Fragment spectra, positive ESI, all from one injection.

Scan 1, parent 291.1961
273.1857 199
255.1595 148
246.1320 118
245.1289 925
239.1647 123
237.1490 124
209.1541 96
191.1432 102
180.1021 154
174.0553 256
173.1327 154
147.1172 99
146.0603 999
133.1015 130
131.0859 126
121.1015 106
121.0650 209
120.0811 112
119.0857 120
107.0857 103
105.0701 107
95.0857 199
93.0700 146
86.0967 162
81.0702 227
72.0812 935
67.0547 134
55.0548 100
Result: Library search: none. No confident formula. Mass differences fit H2O to 273.1857. Low-mass fragments fit 121.0650 C8H9O+, 95.0857 C7H11+, 86.0967 C5H12N+, 81.0702 C6H9+, 72.0812 C4H10N+. tR 2.9 min.

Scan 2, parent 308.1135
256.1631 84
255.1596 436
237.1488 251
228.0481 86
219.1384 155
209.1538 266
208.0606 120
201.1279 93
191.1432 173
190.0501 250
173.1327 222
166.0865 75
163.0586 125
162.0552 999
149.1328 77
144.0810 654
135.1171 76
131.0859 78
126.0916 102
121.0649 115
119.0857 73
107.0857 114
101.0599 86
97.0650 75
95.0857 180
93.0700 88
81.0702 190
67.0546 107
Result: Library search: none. No confident formula. Mass differences fit C6H10O4 to 162.0552. Low-mass fragments fit 144.0810 C10H10N+, 121.0649 C8H9O+, 107.0857 C8H11+, 95.0857 C7H11+, 81.0702 C6H9+. tR 2.8 min.

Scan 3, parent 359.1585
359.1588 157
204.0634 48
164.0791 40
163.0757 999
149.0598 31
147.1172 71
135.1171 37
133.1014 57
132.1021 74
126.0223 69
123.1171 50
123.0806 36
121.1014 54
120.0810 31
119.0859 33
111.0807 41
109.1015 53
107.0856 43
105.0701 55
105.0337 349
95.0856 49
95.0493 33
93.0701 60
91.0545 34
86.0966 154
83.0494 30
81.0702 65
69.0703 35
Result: C17H24N2NaO5+; most likely C17H24N2O5 as [M+Na]+. No structure assigned. Another ion of the same compound would help confirm this. tR 2.8 min.

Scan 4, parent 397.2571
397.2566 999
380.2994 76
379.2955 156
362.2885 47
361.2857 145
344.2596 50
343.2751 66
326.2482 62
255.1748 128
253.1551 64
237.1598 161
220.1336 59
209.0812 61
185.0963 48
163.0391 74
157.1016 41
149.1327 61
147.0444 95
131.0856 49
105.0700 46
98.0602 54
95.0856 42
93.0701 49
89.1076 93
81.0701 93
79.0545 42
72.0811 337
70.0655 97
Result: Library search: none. No confident formula. Low-mass fragments fit 149.1327 C11H17+, 89.1076 C4H13N2+, 81.0701 C6H9+, 72.0811 C4H10N+, 70.0655 C4H8N+. tR 2.8 min.

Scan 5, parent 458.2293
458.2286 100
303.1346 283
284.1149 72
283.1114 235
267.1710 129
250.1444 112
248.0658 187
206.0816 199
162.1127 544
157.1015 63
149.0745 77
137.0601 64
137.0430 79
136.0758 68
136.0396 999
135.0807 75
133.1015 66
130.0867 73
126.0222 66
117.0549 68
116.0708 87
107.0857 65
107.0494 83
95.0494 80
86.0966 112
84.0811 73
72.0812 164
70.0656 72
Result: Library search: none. Ranked ion formulas (unconfirmed): C24H32N3O6+ (88% of fragment height). If right, neutral C24H31N3O6, [M+H]+. If C24H32N3O6+: fragment formulas: 303.1346 C16H19N2O4+, 283.1114 C21H15O+, 206.0816 C11H12NO3+, 162.1127 C7H16NO3+, 136.0396 C7H6NO2+, 72.0812 C4H10N+. tR 2.9 min.

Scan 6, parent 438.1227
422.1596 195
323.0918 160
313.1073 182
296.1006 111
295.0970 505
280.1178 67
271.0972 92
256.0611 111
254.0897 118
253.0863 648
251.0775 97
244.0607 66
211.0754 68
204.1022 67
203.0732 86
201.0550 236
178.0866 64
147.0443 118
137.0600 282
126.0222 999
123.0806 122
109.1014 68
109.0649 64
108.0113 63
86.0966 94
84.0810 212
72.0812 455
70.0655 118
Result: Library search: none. Ranked ion formulas (unconfirmed): C20H24NO8S+ (88% of fragment height). Low-mass fragments fit 137.0600 C8H9O2+, 123.0806 C8H11O+, 84.0810 C5H10N+, 72.0812 C4H10N+, 70.0655 C4H8N+. tR 2.7 min.

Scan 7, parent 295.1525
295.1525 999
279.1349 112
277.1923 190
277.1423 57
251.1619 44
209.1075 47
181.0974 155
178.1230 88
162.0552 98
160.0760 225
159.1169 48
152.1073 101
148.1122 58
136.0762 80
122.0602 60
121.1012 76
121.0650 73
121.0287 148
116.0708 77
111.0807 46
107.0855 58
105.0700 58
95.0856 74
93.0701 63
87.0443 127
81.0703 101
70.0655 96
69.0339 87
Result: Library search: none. No confident formula. Mass differences fit H2O to 277.1423, CO2 to 251.1619. Low-mass fragments fit 152.1073 C9H14NO+, 87.0443 C4H7O2+, 81.0703 C6H9+, 70.0655 C4H8N+, 69.0339 C4H5O+. tR 2.8 min.

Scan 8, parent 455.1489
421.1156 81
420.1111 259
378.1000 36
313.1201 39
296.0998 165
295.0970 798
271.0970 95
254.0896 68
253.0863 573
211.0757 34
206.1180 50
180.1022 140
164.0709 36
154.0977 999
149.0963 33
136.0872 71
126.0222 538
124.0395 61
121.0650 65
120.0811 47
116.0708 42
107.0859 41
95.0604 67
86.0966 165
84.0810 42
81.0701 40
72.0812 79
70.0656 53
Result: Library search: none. No confident formula. Mass differences fit H2O + NH3 to 420.1111. Low-mass fragments fit 154.0977 C7H12N3O+, 136.0872 C7H10N3+, 95.0604 C5H7N2+, 86.0966 C5H12N+, 72.0812 C4H10N+. tR 2.8 min.

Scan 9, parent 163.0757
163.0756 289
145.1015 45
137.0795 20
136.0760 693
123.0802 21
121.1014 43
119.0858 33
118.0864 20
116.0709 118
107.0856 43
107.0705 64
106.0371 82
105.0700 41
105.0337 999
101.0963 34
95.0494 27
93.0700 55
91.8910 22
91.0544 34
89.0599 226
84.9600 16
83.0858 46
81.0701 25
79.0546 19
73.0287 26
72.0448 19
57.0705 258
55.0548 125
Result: Assigned ions: 107.0856 C8H11+, 105.0337 C7H5O+, 93.0700 C7H9+, 55.0548 C4H7+. Ion formula C10H11O2+; adduct and structure open. Possibly formed in the source. tR 2.8 min.

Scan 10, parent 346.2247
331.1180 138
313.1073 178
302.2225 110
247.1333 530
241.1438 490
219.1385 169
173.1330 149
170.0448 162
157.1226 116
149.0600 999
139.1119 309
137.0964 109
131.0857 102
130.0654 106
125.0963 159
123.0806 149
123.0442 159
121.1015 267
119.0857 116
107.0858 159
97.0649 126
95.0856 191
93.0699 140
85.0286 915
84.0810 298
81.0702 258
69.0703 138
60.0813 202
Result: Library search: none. No confident formula. Low-mass fragments fit 139.1119 C9H15O+, 85.0286 C4H5O2+, 84.0810 C5H10N+, 81.0702 C6H9+, 60.0813 C3H10N+. tR 2.7 min.

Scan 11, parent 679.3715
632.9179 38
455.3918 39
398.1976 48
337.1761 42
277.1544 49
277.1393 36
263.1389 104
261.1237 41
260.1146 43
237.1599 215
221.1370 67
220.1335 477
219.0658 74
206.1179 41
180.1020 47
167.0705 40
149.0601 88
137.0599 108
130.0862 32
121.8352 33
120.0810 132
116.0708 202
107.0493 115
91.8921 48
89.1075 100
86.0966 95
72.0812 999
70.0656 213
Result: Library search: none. No confident formula. Low-mass fragments fit 120.0810 C8H10N+, 116.0708 C5H10NO2+, 107.0493 C7H7O+, 72.0812 C4H10N+, 70.0656 C4H8N+. tR 2.8 min.

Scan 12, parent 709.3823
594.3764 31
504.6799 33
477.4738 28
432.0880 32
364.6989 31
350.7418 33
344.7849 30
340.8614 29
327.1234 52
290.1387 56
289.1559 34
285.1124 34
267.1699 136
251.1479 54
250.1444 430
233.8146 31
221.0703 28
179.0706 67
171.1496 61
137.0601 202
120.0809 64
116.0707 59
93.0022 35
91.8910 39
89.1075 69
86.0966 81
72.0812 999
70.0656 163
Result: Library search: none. No confident formula. Low-mass fragments fit 137.0601 C8H9O2+, 89.1075 C4H13N2+, 86.0966 C5H12N+, 72.0812 C4H10N+, 70.0656 C4H8N+. tR 2.9 min.

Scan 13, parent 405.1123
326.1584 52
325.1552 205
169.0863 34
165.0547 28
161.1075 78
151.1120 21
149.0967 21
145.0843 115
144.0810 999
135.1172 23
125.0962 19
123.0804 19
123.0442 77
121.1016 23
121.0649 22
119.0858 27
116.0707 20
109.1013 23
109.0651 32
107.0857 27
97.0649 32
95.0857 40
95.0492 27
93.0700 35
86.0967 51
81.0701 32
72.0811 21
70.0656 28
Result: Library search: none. Ranked ion formulas (unconfirmed): C19H21N2O6S+ (89% of fragment height). If right, neutral C19H20N2O6S, [M+H]+. If C19H21N2O6S+: peaks explained: 325.1552 C19H21N2O3+, 144.0810 C10H10N+. Mass differences fit SO3 to 325.1552. tR 2.7 min.

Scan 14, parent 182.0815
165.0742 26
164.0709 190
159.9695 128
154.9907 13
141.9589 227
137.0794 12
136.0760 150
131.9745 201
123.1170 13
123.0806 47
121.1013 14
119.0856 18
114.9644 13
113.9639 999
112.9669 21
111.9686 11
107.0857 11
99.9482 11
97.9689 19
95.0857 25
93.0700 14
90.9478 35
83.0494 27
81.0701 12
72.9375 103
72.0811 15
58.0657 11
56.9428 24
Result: Main product ions: 164.0709 C9H10NO2+, 136.0760 C8H10NO+. Tentative composition C9H12NO3+. Some main peaks are unassigned, so the spectrum may be mixed. tR 2.8 min.

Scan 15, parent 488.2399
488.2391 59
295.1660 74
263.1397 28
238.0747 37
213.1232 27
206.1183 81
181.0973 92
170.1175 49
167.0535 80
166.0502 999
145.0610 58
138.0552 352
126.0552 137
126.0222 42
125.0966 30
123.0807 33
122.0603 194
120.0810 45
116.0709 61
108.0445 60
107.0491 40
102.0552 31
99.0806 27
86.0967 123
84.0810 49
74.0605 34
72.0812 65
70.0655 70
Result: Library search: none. Ranked ion formulas (unconfirmed): C25H34N3O7+ (97% of fragment height). Low-mass fragments fit 138.0552 C7H8NO2+, 126.0552 C6H8NO2+, 122.0603 C7H8NO+, 86.0967 C5H12N+, 70.0655 C4H8N+. tR 2.8 min.

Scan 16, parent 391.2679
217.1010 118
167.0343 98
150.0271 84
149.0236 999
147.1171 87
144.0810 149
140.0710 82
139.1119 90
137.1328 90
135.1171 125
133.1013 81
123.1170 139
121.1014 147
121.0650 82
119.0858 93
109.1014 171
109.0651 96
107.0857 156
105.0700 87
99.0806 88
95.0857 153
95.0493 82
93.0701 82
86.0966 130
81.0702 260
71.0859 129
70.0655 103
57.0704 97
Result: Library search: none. No confident formula. Low-mass fragments fit 144.0810 C10H10N+, 109.1014 C8H13+, 107.0857 C8H11+, 95.0857 C7H11+, 81.0702 C6H9+. tR 2.8 min.

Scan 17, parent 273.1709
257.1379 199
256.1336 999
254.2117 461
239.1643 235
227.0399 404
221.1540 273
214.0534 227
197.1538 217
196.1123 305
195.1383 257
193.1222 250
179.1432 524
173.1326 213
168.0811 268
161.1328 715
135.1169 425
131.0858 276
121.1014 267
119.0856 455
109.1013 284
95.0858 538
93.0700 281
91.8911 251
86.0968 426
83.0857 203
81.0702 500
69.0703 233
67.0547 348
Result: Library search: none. No confident formula. Low-mass fragments fit 135.1169 C10H15+, 95.0858 C7H11+, 86.0968 C5H12N+, 81.0702 C6H9+, 67.0547 C5H7+. tR 2.9 min.

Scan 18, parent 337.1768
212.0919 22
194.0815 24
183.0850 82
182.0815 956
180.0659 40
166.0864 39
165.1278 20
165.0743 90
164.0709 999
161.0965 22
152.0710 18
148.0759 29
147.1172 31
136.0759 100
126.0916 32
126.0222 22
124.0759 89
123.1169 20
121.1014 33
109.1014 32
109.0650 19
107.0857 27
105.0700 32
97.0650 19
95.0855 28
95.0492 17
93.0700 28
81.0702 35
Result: C17H25N2O5+; most likely C17H24N2O5 as [M+H]+. No structure assigned. This scan alone may not settle the call. tR 2.8 min.

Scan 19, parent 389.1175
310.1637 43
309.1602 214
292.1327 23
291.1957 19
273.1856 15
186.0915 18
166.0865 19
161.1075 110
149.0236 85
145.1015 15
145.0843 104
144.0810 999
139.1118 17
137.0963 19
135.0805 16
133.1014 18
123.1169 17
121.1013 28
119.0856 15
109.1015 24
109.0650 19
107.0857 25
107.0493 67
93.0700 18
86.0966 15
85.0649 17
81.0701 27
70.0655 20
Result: Peaks explained: 309.1602 C19H21N2O2+, 144.0810 C10H10N+. C19H21N2O5S+; most likely C19H20N2O5S as [M+H]+. No structure assigned. tR 2.9 min.
Structure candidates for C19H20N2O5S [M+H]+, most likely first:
O=C(CCc1ccc(OS(=O)(=O)O)cc1)NCCc1c[nH]c2ccccc12 (in silico) 0.22
none of these 0.78

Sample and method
Source: Mus musculus
Mass spectrometer: Q Exactive
Study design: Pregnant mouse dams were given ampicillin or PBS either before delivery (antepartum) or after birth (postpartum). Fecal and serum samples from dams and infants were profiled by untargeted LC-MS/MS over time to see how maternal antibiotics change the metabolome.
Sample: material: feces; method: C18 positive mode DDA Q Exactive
Study: Maternal Infant Mouse Antibiotics
Repository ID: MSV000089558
